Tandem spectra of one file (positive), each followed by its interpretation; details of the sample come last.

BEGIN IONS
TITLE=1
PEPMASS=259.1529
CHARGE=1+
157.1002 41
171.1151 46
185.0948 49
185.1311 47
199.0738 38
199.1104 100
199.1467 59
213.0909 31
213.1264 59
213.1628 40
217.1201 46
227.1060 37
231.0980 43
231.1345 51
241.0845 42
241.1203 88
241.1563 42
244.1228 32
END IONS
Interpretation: Tentative composition C13H23O5+. Another ion of the same compound would help confirm this. Retention time: 412 s.

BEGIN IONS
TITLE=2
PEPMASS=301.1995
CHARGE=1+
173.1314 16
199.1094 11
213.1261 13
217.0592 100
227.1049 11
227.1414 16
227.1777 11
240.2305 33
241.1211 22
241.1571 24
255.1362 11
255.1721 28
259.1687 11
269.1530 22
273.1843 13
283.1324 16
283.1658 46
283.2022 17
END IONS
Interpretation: Tentative composition C16H29O5+. The call may need more than this one scan. Retention time: 521 s.

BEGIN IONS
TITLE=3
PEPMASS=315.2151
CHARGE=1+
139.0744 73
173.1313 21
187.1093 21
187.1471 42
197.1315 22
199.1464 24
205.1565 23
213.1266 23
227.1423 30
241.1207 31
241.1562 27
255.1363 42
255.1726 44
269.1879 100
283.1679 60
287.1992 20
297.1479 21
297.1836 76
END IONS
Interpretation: By mass alone: 139.0744 C8H11O2+. Retention time: 544 s.

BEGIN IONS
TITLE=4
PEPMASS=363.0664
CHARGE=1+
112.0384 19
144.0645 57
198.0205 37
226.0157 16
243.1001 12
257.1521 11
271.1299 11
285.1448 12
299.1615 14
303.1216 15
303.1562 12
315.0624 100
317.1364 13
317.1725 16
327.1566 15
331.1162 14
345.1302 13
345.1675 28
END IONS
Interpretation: Losses from the precursor: CH4S to 315.0624. By mass alone: 144.0645 C6H10NO3+, 112.0384 C5H6NO2+. Ranked ion formulas (unconfirmed): C13H19N2O6S2+, score 0.14. Retention time: 342 s.

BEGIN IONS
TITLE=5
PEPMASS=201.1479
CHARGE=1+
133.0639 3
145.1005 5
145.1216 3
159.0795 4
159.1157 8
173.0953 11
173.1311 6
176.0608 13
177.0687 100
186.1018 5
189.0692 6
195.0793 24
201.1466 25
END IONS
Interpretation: By mass alone: 173.1311 C13H17+. Retention time: 495 s.

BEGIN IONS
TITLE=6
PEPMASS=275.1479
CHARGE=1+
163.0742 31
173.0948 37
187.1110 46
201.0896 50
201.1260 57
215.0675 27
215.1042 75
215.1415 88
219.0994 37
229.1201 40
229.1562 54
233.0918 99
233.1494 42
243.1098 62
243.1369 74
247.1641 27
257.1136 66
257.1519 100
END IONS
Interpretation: Tentative composition C13H23O6+. Another ion of the same compound would help confirm this. Retention time: 449 s.

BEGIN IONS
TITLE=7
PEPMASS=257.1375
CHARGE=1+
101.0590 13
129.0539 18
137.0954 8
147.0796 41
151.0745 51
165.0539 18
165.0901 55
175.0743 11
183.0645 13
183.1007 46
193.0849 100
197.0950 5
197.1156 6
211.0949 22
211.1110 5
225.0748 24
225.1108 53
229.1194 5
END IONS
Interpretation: Ion C13H21O5+, likely [M+H]+ of C13H20O5; structure open. Retention time: 282 s.
Peak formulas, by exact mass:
  101.0590 C5H9O2+ (C8H12O3 lost)
  129.0539 C6H9O3+ (C7H12O2 lost)
  137.0954 C9H13O+ (C4H8O4 lost)
  147.0796 C10H11O+ (C3H10O4 lost)
  151.0745 C9H11O2+ (C4H10O3 lost)
  165.0901 C10H13O2+ (C3H8O3 lost)
  175.0743 C11H11O2+ (C2H10O3 lost)
  183.0645 C9H11O4+ (C4H10O lost)
  183.1007 C10H15O3+ (C3H6O2 lost)
  193.0849 C11H13O3+ (C2H8O2 lost)
  197.1156 C11H17O3+ (C2H4O2 lost)
  211.0949 C11H15O4+ (C2H6O lost)
  225.1108 C12H17O4+ (CH4O lost)

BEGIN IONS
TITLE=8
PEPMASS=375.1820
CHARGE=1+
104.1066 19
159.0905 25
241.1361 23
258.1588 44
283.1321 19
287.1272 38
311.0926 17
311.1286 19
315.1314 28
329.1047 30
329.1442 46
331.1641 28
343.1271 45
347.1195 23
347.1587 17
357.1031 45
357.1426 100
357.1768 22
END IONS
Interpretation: By mass alone: 159.0905 C10H11N2+, 104.1066 C5H14NO+. Retention time: 187 s.

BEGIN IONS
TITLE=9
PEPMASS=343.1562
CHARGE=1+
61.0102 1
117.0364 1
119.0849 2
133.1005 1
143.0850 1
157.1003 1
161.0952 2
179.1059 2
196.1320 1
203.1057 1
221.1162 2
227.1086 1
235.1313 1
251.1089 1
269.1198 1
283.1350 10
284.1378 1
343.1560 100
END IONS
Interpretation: Losses from the precursor: C2H4O2 to 283.1350. Ranked ion formulas (unconfirmed): C17H27O5S+, score 0.76. If C17H27O5S+: fragment formulas: 283.1350 C15H23O3S+, 251.1089 C14H19O2S+, 235.1313 C14H19O3+, 227.1086 C12H19O2S+, 221.1162 C13H17O3+, 203.1057 C13H15O2+, 179.1059 C11H15O2+, 161.0952 C11H13O+, 157.1003 C12H13+, 143.0850 C11H11+, 133.1005 C10H13+, 119.0849 C9H11+, 117.0364 C5H9OS+, 61.0102 C2H5S+. Retention time: 225 s.

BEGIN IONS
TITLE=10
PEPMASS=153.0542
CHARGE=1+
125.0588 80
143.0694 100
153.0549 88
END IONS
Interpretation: The ion is C8H9O3+. Retention time: 281 s.

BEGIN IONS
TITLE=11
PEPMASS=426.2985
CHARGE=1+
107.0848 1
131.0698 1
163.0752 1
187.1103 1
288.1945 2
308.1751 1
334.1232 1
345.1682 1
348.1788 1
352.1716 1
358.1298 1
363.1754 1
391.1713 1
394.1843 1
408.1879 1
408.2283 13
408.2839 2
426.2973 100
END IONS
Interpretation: The ion is C27H40NO3+. This scan alone may not settle the call. Retention time: 356 s.

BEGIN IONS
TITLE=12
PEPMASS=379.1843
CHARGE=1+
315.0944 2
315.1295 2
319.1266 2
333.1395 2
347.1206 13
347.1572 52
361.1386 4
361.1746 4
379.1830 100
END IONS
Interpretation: Losses from the precursor: CH4O to 347.1572. Ranked ion formulas (unconfirmed): C19H27N2O6+, score 0.77. The first would be C19H26N2O6 as [M+H]+. If C19H27N2O6+: main product ions: 347.1572 C18H23N2O5+, 319.1266 C16H19N2O5+. Retention time: 229 s.

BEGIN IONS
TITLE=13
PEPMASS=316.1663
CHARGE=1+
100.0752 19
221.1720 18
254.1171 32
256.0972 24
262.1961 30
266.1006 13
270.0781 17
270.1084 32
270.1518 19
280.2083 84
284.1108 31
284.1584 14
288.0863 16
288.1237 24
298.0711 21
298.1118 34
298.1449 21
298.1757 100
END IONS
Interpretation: By mass alone: 100.0752 C5H10NO+. Retention time: 219 s.

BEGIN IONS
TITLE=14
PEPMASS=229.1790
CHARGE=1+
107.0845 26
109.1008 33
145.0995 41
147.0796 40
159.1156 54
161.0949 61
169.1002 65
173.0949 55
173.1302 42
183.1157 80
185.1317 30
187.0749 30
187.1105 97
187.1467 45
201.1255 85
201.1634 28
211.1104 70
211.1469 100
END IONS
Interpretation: Tentative composition C13H25O3+. The call may need more than this one scan. Retention time: 555 s.

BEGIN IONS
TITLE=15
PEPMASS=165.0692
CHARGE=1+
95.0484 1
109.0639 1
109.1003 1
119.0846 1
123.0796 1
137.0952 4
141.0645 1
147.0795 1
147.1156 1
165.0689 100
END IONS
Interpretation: No confident match or formula. Retention time: 374 s.

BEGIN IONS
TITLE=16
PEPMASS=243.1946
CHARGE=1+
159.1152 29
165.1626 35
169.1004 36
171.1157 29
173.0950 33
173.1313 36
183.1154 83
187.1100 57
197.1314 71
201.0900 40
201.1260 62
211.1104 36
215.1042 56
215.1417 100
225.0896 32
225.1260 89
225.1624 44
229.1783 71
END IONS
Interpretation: By mass alone: 165.1626 C12H21+. Retention time: 555 s.

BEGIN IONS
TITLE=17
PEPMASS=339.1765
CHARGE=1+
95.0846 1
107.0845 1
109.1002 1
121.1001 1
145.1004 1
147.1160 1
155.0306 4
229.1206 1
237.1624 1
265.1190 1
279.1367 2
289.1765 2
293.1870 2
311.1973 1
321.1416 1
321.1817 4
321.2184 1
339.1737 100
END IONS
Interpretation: The ion is C16H28NaO6+. Another ion of the same compound would help confirm this. Retention time: 548 s.
Peak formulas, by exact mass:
  95.0846 C7H11+
  107.0845 C8H11+
  109.1002 C8H13+
  121.1001 C9H13+
  145.1004 C11H13+ (C5H15NaO6 lost)
  147.1160 C11H15+ (C5H13NaO6 lost)
  155.0306 C5H8NaO4+ (C11H20O2 lost)
  229.1206 C15H17O2+ (CH11NaO4 lost)
  339.1737 C16H28NaO6+ precursor

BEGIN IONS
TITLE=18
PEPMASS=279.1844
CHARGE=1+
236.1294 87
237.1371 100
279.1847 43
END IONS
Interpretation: Ion C19H23N2+, likely [M+H]+ of C19H22N2; structure open. Retention time: 404 s.
Structure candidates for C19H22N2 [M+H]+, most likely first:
  CCN(c1ccc(-c2cc3ccccc3[nH]2)cc1)C(C)C (in silico) 0.10
  none of these 0.90
Peak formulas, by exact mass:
  236.1294 C16H16N2+•
  237.1371 C16H17N2+ (C3H6 lost)
  279.1847 C19H23N2+ precursor

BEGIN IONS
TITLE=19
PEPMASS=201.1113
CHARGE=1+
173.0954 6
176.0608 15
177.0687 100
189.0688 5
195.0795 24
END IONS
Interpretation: Tentative composition C10H17O4+. May be an in-source fragment. Retention time: 360 s.

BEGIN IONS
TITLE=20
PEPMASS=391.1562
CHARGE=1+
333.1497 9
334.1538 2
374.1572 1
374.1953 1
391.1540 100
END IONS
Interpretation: Tentative composition C15H28NaO10+. Retention time: 225 s.
Peak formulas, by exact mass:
  333.1497 C13H26NaO8+ (C2H2O2 lost)
  391.1540 C15H28NaO10+ precursor

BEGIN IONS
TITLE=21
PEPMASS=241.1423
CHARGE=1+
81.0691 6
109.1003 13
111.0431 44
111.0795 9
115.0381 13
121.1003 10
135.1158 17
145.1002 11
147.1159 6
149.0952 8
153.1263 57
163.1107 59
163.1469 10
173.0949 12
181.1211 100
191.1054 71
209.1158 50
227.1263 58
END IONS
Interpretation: Ion C13H21O4+, likely [M+H]+ of C13H20O4; structure open. Retention time: 477 s.
Structure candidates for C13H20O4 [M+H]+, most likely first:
  methyl 7-(3-hydroxy-5-oxocyclopenten-1-yl)heptanoate, COC(=O)CCCCCCC1=CC(O)CC1=O 0.09
  methyl 7-(2,5-dioxocyclopentyl)heptanoate, COC(=O)CCCCCCC1C(=O)CCC1=O 0.09
  methyl 7-(2-methyl-5-oxo-2H-furan-4-yl)heptanoate, COC(=O)CCCCCCC1=CC(C)OC1=O 0.04
  methyl 7-(4-hydroxy-5-oxocyclopenten-1-yl)heptanoate, COC(=O)CCCCCCC1=CCC(O)C1=O 0.04
  none of these 0.74
Peak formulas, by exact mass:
  81.0691 C6H9+ (C7H12O4 lost)
  109.1003 C8H13+ (C5H8O4 lost)
  111.0431 C6H7O2+ (C7H14O2 lost)
  111.0795 C7H11O+ (C6H10O3 lost)
  115.0381 C5H7O3+ (C8H14O lost)
  121.1003 C9H13+ (C4H8O4 lost)
  135.1158 C10H15+ (C3H6O4 lost)
  145.1002 C11H13+ (C2H8O4 lost)
  147.1159 C11H15+ (C2H6O4 lost)
  149.0952 C10H13O+ (C3H8O3 lost)
  153.1263 C10H17O+ (C3H4O3 lost)
  163.1107 C11H15O+ (C2H6O3 lost)
  163.1469 C12H19+ (CH2O4 lost)
  173.0949 C12H13O+ (CH8O3 lost)
  181.1211 C11H17O2+ (C2H4O2 lost)
  191.1054 C12H15O2+ (CH6O2 lost)
  209.1158 C12H17O3+ (CH4O lost)
  227.1263 C12H19O4+ (CH2 lost)

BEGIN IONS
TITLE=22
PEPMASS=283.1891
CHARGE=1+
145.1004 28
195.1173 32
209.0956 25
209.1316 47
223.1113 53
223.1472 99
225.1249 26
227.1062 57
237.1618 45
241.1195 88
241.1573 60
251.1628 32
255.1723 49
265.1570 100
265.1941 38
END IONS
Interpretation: Tentative composition C16H27O4+. The call may need more than this one scan. Retention time: 552 s.

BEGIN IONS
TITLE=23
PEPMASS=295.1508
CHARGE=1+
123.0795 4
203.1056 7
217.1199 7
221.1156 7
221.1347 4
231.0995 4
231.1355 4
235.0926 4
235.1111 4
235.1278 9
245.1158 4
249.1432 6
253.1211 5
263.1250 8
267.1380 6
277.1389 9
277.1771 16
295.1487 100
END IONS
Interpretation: Tentative composition C14H24NaO5+. This scan alone may not settle the call. Retention time: 417 s.

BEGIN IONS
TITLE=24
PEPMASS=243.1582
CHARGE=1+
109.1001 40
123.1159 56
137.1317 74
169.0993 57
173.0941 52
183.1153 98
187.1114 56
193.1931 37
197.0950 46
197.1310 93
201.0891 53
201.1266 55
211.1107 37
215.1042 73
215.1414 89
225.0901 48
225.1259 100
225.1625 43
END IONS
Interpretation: The ion is C13H23O4+. Another ion of the same compound would help confirm this. Retention time: 507 s.

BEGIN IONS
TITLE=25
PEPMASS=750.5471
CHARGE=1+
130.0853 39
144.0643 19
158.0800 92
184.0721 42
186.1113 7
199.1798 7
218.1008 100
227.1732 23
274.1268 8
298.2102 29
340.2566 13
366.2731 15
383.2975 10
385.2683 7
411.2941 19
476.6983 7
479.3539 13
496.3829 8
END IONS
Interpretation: By mass alone: 158.0800 C7H12NO3+, 144.0643 C6H10NO3+, 130.0853 C6H12NO2+. Retention time: 564 s.

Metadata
Source given for the study: environmental samples
Mass spectrometer: LTQ Orbitrap Elite
Material: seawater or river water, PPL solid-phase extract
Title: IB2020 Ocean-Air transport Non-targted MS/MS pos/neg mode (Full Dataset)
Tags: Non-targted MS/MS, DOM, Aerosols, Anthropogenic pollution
